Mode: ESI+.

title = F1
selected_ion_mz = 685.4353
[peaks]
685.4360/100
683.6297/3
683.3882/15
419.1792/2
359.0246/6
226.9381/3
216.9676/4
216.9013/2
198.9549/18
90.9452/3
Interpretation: Best ion formula, uncertain: C42H63NaO4P+. Another ion of the same compound would help confirm this. Observed at 8.9 min.

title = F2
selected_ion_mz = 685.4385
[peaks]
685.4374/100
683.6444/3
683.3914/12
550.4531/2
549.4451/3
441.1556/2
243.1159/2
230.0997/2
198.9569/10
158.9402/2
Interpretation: Best ion formula, uncertain: C42H63NaO4P+. Another ion of the same compound would help confirm this. Observed at 8.2 min.

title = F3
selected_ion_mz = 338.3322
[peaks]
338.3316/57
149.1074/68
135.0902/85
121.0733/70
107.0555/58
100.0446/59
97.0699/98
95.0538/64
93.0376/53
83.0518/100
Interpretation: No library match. No formula scored well. Observed at 6.8 min.

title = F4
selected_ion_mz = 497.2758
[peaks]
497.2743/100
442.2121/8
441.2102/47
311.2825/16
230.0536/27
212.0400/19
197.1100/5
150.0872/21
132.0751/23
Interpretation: Best ion formula, uncertain: C27H37N4O5+. A better scan would help confirm this. Observed at 5.7 min.

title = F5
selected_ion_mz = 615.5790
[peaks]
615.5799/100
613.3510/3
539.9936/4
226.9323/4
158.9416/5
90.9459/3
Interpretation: Likely inorganic or metal-containing ion. Observed at 9.0 min.

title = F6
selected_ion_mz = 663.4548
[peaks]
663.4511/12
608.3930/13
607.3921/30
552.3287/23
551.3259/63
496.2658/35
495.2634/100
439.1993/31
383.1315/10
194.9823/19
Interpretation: The ion is C42H64O4P+. Observed at 8.3 min.

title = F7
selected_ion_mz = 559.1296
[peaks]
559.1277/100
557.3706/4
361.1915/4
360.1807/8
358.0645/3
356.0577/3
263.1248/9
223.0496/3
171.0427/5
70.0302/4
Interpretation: Best ion formula, uncertain: C26H25ClN6NaO3S+. A better scan would help confirm this. Observed at 6.2 min.
Chance of each structure for C26H25ClN6O3S [M+Na]+: N#CCCN(C1CCCC1)S(=O)(=O)c1ccc(Nc2ncc3c(n2)-c2ccc(Cl)cc2NC(=O)C3)cc1 (8%); [C-]#[N+]CCN(C1CCCC1)S(=O)(=O)c1ccc(Nc2ncc3c(n2)-c2ccc(Cl)cc2NC(=O)C3)cc1 (3%); other (89%)

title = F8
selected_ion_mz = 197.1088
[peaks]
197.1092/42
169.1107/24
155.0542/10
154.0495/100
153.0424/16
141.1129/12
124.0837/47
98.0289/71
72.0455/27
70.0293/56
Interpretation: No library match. No formula scored well. Observed at 4.9 min.

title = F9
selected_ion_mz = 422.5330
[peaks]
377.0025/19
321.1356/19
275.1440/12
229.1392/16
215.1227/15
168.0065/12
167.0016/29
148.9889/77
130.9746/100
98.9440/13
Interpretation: Likely inorganic or metal-containing ion. A better scan would help confirm this. Observed at 5.3 min.

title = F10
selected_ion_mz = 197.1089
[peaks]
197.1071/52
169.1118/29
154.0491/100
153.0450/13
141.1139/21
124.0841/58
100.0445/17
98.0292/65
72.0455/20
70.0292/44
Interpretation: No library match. No formula scored well. Observed at 5.4 min.

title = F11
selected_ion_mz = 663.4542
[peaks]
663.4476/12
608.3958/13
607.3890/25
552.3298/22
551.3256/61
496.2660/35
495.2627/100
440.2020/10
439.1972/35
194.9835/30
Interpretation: The ion is C42H64O4P+. A better scan would help confirm this. Observed at 8.3 min.

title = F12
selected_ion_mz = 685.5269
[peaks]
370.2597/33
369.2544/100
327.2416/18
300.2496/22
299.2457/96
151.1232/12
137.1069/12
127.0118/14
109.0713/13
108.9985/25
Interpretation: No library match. No formula scored well. By mass alone: 151.1232 C9H15N2+, 137.1069 C8H13N2+. Observed at 7.1 min.

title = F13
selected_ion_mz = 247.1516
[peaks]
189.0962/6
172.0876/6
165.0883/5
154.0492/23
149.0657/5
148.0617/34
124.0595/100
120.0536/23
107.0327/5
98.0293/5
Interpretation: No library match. No formula scored well. Observed at 6.3 min.

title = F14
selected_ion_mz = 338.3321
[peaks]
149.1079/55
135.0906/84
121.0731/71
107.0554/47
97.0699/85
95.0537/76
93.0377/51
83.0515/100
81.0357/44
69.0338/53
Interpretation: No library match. No formula scored well. By mass alone: 69.0338 C4H5O+. Observed at 6.8 min.

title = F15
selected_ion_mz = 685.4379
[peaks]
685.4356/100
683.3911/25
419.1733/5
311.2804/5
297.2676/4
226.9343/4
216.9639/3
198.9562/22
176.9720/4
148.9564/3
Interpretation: Best ion formula, uncertain: C42H63NaO4P+. Another ion of the same compound would help confirm this. Observed at 9.0 min.

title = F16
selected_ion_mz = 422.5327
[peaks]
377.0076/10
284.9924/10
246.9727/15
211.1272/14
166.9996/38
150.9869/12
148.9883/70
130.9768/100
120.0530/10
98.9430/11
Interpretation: Likely inorganic or metal-containing ion. Observed at 5.4 min.

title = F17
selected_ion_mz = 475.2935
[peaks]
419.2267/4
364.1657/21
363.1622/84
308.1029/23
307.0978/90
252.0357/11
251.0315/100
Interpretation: Best ion formula, uncertain: C26H35N8O+. Another ion of the same compound would help confirm this. Much of the strong signal is not assigned to this ion. Observed at 5.9 min.

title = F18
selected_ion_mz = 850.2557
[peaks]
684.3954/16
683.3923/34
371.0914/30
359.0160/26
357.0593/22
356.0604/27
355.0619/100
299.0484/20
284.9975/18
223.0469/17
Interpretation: Best ion formula, uncertain: C42H44NO18+. Another ion of the same compound would help confirm this. Observed at 7.7 min.

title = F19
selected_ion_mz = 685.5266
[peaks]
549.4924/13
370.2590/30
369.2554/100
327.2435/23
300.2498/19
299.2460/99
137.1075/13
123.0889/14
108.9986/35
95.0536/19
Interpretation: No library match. No formula scored well. By mass alone: 137.1075 C8H13N2+. Observed at 7.2 min.

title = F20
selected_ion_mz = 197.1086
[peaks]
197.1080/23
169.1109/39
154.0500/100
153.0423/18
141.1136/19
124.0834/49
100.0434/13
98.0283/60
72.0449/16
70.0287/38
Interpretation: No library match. No formula scored well. Observed at 5.5 min.

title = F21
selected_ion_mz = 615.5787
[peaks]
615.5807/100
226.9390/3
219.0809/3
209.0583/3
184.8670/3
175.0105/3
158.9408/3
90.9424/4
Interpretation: Likely inorganic or metal-containing ion. A better scan would help confirm this. Observed at 9.0 min.

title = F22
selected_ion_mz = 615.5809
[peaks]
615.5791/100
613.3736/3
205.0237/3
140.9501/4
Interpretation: Best ion formula, uncertain: C38H76N2NaO2+. A better scan would help confirm this. Observed at 9.0 min.

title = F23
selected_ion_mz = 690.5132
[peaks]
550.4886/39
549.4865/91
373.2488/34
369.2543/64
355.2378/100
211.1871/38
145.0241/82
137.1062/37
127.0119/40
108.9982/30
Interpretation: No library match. No formula scored well. Observed at 6.9 min.

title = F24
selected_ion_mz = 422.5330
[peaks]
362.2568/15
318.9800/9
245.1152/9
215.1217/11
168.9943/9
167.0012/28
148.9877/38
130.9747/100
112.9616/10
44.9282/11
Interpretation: Likely inorganic or metal-containing ion. A better scan would help confirm this. Observed at 5.4 min.

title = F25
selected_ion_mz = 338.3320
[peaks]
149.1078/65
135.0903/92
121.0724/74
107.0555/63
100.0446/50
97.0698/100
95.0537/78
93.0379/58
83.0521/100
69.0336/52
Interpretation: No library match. No formula scored well. By mass alone: 69.0336 C4H5O+. Observed at 6.8 min.

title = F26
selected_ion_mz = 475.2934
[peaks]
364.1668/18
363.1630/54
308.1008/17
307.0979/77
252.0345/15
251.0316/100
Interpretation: Best ion formula, uncertain: C26H35N8O+. Another ion of the same compound would help confirm this. Much of the strong signal is not assigned to this ion. Observed at 5.7 min.

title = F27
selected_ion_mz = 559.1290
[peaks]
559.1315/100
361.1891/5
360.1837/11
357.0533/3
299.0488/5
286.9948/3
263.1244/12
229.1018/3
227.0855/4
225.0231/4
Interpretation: Best ion formula, uncertain: C26H25ClN6NaO3S+. A better scan would help confirm this. Observed at 6.2 min.
Chance of each structure for C26H25ClN6O3S [M+Na]+: N#CCCN(C1CCCC1)S(=O)(=O)c1ccc(Nc2ncc3c(n2)-c2ccc(Cl)cc2NC(=O)C3)cc1 (8%); [C-]#[N+]CCN(C1CCCC1)S(=O)(=O)c1ccc(Nc2ncc3c(n2)-c2ccc(Cl)cc2NC(=O)C3)cc1 (3%); other (89%)

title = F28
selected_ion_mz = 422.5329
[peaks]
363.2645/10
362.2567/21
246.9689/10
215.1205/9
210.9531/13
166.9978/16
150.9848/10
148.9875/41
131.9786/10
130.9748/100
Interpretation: Likely inorganic or metal-containing ion. A better scan would help confirm this. Observed at 5.4 min.

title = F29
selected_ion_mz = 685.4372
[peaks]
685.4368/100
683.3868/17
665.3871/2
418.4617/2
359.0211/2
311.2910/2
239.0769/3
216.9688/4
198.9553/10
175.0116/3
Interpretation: The ion is C42H63NaO4P+. Another ion of the same compound would help confirm this. Observed at 8.9 min.

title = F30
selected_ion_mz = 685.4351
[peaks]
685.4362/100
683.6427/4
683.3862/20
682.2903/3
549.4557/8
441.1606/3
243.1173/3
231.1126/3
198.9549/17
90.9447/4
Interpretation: Best ion formula, uncertain: C42H63NaO4P+. Another ion of the same compound would help confirm this. Observed at 8.2 min.

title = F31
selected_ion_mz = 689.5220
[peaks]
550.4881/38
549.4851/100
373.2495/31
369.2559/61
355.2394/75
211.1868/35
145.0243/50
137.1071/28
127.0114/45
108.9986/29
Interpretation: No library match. No formula scored well. By mass alone: 137.1071 C8H13N2+. Observed at 7.0 min.

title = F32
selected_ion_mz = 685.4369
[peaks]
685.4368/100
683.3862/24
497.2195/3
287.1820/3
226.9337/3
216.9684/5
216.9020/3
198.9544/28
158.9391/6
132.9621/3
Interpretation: Best ion formula, uncertain: C42H63NaO4P+. Another ion of the same compound would help confirm this. Observed at 8.9 min.

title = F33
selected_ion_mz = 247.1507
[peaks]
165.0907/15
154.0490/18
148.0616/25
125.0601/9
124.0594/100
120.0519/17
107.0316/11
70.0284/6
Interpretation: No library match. No formula scored well. By mass alone: 70.0284 C3H4NO+. Observed at 6.3 min.

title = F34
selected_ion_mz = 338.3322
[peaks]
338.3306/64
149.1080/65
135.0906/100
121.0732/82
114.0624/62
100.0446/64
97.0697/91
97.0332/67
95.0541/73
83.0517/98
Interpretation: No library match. No formula scored well. Observed at 6.8 min.

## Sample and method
Study organism: Skin microbe isolates
Instrument: impact HD
Study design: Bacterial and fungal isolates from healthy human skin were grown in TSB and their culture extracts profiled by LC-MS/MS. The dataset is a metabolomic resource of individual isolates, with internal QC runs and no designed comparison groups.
Sample: extract: SPE HLB, 100% MeOH elution; setting: human skin isolate; medium: TSB; material: culture extract of skin isolate
Data set: Human Skin Microbiome Isolates
Tags: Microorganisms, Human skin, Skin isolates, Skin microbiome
